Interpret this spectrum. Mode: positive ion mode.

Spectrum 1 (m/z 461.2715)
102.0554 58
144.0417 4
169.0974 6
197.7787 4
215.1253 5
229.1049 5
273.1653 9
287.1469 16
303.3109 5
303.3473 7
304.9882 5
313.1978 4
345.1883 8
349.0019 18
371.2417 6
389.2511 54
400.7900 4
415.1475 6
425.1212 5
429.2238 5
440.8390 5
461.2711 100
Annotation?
Low-mass fragments fit 169.0974 C8H13N2O2+, 102.0554 C4H8NO2+. Elutes at 3.1 min.

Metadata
Study organism: Staphylococcus
Instrument: Q Exactive HF
Preparation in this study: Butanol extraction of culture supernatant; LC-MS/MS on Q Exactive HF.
Title: Staphylococcus epidermidis antimicrobial peptides and heterologous BGC knockout
